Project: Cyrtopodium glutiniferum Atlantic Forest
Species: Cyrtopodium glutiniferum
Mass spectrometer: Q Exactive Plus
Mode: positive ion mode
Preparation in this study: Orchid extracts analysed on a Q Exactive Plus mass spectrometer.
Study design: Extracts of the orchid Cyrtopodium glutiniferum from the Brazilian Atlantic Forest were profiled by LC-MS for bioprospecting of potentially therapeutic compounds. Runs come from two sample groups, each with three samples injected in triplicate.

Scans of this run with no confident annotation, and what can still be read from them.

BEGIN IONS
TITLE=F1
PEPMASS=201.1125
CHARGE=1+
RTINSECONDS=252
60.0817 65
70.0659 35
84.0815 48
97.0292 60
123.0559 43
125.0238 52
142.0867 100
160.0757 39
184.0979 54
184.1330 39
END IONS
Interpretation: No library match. No formula scored well. By mass alone: 142.0867 C7H12NO2+, 97.0292 C5H5O2+, 84.0815 C5H10N+, 70.0659 C4H8N+. Often a marker: 84.0815 (lysine or pipecolate immonium), 70.0659 (proline immonium); isomers are possible.

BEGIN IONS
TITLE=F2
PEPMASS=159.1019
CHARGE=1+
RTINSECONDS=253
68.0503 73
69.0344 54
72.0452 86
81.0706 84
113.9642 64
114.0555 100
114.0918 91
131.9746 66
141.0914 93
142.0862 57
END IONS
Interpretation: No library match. No formula scored well. Precursor loses H2O to 141.0914. By mass alone: 141.0914 C8H13O2+, 114.0918 C6H12NO+, 114.0555 C5H8NO2+, 81.0706 C6H9+.

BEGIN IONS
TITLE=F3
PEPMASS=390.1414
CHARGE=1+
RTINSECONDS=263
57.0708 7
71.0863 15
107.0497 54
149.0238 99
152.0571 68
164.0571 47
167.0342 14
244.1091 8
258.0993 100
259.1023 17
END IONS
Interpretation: Tentatively O=c1[nH]c(NCc2ccc(O)cc2)nc2c1ncn2C1OC(CO)C(O)C1O or a related isomer (C17H19N5O6, [M+H]+). Class: Purine nucleosides.
Chance of each structure for C17H19N5O6 [M+H]+: O=c1[nH]c(NCc2ccc(O)cc2)nc2c1ncn2C1OC(CO)C(O)C1O 0.45; not listed 0.55

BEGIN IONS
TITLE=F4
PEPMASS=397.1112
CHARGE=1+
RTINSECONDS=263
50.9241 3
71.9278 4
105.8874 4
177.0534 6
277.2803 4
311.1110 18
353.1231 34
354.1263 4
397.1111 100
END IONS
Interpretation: Best ion formula, uncertain: C16H22NaO10+.

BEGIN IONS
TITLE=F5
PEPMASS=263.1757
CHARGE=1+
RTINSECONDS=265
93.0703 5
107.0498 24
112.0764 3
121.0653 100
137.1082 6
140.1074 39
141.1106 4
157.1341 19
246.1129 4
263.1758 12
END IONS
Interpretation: Best ion formula, uncertain: C15H23N2O2+.

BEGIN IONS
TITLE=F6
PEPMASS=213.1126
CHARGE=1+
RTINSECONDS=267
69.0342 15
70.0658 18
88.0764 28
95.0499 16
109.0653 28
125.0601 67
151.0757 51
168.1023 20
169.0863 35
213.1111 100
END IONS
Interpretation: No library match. No formula scored well. By mass alone: 125.0601 C7H9O2+, 109.0653 C7H9O+, 95.0499 C6H7O+, 88.0764 C4H10NO+, 70.0658 C4H8N+, 69.0342 C4H5O+. Often a marker: 70.0658 (proline immonium); isomers are possible.

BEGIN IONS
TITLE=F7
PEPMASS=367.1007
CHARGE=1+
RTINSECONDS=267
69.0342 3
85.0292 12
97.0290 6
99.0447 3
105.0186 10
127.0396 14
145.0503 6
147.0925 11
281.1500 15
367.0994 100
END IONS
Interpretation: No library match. No formula scored well. By mass alone: 147.0925 C9H11N2+, 145.0503 C6H9O4+, 127.0396 C6H7O3+, 105.0186 C3H5O4+, 99.0447 C5H7O2+, 97.0290 C5H5O2+, 85.0292 C4H5O2+, 69.0342 C4H5O+.

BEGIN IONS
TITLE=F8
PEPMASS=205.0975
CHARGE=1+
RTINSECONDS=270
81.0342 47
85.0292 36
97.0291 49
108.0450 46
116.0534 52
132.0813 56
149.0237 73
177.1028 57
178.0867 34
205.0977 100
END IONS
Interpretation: Peaks explained: 177.1028 C10H13N2O+, 132.0813 C9H10N+, 97.0291 C5H5O2+. Best ion formula, uncertain: C11H13N2O2+.

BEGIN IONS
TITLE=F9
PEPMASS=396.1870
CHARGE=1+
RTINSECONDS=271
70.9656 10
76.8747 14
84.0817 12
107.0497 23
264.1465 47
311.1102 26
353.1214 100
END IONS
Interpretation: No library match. No formula scored well. Precursor loses C5H8O4 to 264.1465. By mass alone: 107.0497 C7H7O+.

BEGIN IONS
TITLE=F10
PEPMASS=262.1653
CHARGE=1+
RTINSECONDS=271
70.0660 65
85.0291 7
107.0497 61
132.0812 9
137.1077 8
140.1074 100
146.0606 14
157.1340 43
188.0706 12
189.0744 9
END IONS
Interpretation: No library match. No formula scored well. By mass alone: 157.1340 C8H17N2O+, 140.1074 C8H14NO+, 137.1077 C8H13N2+, 85.0291 C4H5O2+.

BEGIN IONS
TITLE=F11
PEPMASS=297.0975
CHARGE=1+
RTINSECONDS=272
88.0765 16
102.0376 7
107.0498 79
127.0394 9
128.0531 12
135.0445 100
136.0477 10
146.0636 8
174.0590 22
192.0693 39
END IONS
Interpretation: Fragment formulas: 135.0445 C8H7O2+, 127.0394 C6H7O3+, 107.0498 C7H7O+. Likely formula C14H16O7 ([M+H]+, ion C14H17O7+).

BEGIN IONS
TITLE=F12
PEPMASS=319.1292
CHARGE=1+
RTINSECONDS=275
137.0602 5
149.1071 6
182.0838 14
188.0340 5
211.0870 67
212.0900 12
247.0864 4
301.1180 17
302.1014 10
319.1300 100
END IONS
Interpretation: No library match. Ranked ion formulas (unconfirmed): C16H19N2O5+ (37% of fragment height). If right, neutral C16H18N2O5, [M+H]+. Under C16H19N2O5+: fragment formulas: 211.0870 C13H11N2O+, 149.1071 C9H13N2+, 137.0602 C8H9O2+.

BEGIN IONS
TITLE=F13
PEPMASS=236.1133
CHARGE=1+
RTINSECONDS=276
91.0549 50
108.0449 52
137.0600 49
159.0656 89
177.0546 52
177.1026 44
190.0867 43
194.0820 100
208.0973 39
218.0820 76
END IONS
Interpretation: The ion is C9H18NO6+. A better scan would help confirm this.

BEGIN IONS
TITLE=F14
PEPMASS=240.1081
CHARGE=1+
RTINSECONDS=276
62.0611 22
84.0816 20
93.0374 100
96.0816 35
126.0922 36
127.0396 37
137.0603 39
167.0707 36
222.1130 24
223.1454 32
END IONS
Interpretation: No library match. No formula scored well. By mass alone: 96.0816 C6H10N+.

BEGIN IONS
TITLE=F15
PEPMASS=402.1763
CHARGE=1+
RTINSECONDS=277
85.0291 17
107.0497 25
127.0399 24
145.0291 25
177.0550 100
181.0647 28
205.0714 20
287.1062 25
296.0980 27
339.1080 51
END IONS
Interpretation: Assigned ions: 177.0550 C10H9O3+, 145.0291 C9H5O2+, 107.0497 C7H7O+. Best ion formula, uncertain: C18H28NO9+.
Chance of each structure for C18H24O9 [M+NH4]+: CCOC1OC(CO)C(OC(=O)C=Cc2ccc(O)c(OC)c2)C(O)C1O 0.11; not listed 0.89
